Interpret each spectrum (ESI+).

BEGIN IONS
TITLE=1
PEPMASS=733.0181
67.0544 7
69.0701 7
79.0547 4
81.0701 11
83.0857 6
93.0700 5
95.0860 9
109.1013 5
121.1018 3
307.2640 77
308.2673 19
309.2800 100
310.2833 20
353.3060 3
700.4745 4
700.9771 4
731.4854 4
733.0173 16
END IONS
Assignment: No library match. Formula: undetermined. Low-mass fragments fit 109.1013 C8H13+, 95.0860 C7H11+, 93.0700 C7H9+, 83.0857 C6H11+, 81.0701 C6H9+, 69.0701 C5H9+, 67.0544 C5H7+. It comes off at 25.0 min.

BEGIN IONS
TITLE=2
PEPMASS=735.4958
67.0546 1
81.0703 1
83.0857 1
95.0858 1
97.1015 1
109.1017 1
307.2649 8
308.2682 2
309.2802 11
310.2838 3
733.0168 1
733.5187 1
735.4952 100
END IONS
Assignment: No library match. Formula: undetermined. Low-mass fragments fit 109.1017 C8H13+, 97.1015 C7H13+, 95.0858 C7H11+, 83.0857 C6H11+, 81.0703 C6H9+, 67.0546 C5H7+. It comes off at 25.0 min.

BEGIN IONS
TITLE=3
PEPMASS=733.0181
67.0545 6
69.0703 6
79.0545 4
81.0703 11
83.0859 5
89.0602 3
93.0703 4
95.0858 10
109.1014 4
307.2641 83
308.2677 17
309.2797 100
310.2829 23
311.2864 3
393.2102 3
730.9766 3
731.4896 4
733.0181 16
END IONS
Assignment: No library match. Formula: undetermined. Low-mass fragments fit 95.0858 C7H11+, 83.0859 C6H11+, 81.0703 C6H9+, 69.0703 C5H9+, 67.0545 C5H7+. It comes off at 25.0 min.

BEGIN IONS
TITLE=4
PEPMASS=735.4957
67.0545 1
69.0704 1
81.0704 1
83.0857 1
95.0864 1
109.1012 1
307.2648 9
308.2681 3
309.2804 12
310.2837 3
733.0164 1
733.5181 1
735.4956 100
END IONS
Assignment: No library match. Formula: undetermined. Low-mass fragments fit 109.1012 C8H13+, 95.0864 C7H11+, 81.0704 C6H9+, 69.0704 C5H9+, 67.0545 C5H7+. It comes off at 25.1 min.

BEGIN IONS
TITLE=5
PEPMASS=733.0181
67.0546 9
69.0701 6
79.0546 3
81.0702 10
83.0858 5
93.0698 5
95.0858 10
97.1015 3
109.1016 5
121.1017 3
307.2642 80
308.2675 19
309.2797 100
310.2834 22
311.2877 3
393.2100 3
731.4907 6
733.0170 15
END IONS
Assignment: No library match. Formula: undetermined. Low-mass fragments fit 95.0858 C7H11+, 83.0858 C6H11+, 81.0702 C6H9+, 69.0701 C5H9+, 67.0546 C5H7+. It comes off at 25.1 min.

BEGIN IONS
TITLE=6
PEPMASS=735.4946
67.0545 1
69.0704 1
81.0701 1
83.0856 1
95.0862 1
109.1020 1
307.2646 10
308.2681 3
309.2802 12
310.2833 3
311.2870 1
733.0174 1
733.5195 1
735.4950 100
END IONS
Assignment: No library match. Formula: undetermined. Low-mass fragments fit 95.0862 C7H11+, 83.0856 C6H11+, 81.0701 C6H9+, 69.0704 C5H9+, 67.0545 C5H7+. It comes off at 25.1 min.

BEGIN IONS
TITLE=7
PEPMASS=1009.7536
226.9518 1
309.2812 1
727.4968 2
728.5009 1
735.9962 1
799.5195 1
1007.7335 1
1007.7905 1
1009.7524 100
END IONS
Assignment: Best ion formula, uncertain: C56H106NaO13+. A better scan would help confirm this. It comes off at 25.1 min.

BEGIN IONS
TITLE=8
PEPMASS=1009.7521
309.2805 1 C20H37O2+
310.2836 1
727.4984 1
728.5030 1
735.9946 1
799.5225 1 C41H76NaO13+
1006.7869 1
1007.7417 1
1007.7825 1
1009.7532 100 C56H106NaO13+ (precursor)
END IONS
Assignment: Likely formula C56H106O13 ([M+Na]+, ion C56H106NaO13+). A better scan would help confirm this. Estimated probability 0.70. It comes off at 25.1 min.
Possible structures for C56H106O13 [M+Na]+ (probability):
CCCCCCCCC=CCCCCCCCC(=O)OCCOCCOCCOCCOCCOCCOCCOCCOCCOCCOC(=O)CCCCCCCC=CCCCCCCCC (in silico) (13%)
something else (87%)

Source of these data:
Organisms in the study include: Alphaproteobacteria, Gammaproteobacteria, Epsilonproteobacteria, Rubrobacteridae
Mass spectrometer: maXis
Preparation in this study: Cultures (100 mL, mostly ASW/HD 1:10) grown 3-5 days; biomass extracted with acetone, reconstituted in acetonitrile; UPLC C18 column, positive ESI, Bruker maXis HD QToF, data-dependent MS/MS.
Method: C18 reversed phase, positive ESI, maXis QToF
Material: bacterial cells
Extract: acetone extract of biomass
Project: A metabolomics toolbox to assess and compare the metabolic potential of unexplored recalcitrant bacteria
